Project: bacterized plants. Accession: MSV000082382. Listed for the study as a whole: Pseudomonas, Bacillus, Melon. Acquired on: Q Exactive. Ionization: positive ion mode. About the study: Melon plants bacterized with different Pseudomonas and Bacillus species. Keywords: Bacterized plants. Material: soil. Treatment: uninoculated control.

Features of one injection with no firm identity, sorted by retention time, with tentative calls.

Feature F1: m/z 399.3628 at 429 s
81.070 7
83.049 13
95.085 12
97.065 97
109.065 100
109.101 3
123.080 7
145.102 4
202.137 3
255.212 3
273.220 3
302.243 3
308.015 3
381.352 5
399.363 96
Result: Tentatively CCC(C)CCCC(C)C1CCC2C3CCC4=CC(=O)CCC4(C)C3CCC12C or a related isomer (C28H46O, [M+H]+). Likely class: Steroids and steroid derivatives.
Structure candidates for C28H46O [M+H]+, most likely first: 30% campest-4-en-3-one, CC(C)C(C)CCC(C)C1CCC2C3CCC4=CC(=O)CCC4(C)C3CCC12C | 7% CCC(C)CCCC(C)C1CCC2C3CCC4=CC(=O)CCC4(C)C3CCC12C | 4% CCC(CCCC1CCC2C3CCC4=CC(=O)CCC4(C)C3CCC12C)C(C)C | 3% CC(C)CCCC(C)C1CCC2C3C(C)CC4=CC(=O)CCC4(C)C3CCC12C | 56% none of these
Assigned peaks: 399.363 = C28H47O+ (precursor) | 381.352 = C28H45+ | 123.080 = C8H11O+ | 109.065 = C7H9O+ | 97.065 = C6H9O+ | 95.085 = C7H11+ | 83.049 = C5H7O+ | 81.070 = C6H9+

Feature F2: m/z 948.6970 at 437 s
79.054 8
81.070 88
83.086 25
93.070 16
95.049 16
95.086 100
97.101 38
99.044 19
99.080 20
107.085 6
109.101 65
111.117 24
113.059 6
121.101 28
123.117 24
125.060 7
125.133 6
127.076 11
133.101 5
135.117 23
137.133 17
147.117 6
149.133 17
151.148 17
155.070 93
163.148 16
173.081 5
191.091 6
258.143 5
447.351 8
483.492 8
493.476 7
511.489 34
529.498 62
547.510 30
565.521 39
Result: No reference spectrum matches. No formula scored well. Fragments with one fitting formula: 163.148 C12H19+, 151.148 C11H19+, 149.133 C11H17+, 147.117 C11H15+, 137.133 C10H17+, 135.117 C10H15+, 133.101 C10H13+, 125.133 C9H17+, 123.117 C9H15+, 111.117 C8H15+, 109.101 C8H13+, 107.085 C8H11+, 97.101 C7H13+, 95.086 C7H11+, 93.070 C7H9+, 83.086 C6H11+, 81.070 C6H9+, 79.054 C6H7+.

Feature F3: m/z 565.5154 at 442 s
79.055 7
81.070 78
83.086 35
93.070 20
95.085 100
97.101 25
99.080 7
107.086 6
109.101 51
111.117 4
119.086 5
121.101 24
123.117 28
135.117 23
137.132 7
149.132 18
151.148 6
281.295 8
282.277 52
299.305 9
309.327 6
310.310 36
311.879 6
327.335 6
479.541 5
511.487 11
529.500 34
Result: Tentative composition C36H69O4+.
Assigned peaks: 529.500 = C36H65O2+ | 511.487 = C36H63O+ | 151.148 = C11H19+ | 149.132 = C11H17+ | 137.132 = C10H17+ | 135.117 = C10H15+ | 123.117 = C9H15+ | 119.086 = C9H11+ | 111.117 = C8H15+ | 109.101 = C8H13+ | 107.086 = C8H11+ | 99.080 = C6H11O+ | 97.101 = C7H13+ | 95.085 = C7H11+ | 93.070 = C7H9+ | 83.086 = C6H11+ | 81.070 = C6H9+ | 79.055 = C6H7+

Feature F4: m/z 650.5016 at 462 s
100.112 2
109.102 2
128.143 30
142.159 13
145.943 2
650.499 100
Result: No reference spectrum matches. Tentative formulas, best first: C38H68NO7+ (89% of fragment height); C35H72NO7S+ (89% of fragment height). Fragments with one fitting formula: 142.159 C9H20N+, 128.143 C8H18N+, 109.102 C8H13+, 100.112 C6H14N+.

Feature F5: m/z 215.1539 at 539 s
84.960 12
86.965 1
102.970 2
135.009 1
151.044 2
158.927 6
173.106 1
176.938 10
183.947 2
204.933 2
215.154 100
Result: Reads as inorganic or metal-containing ion.
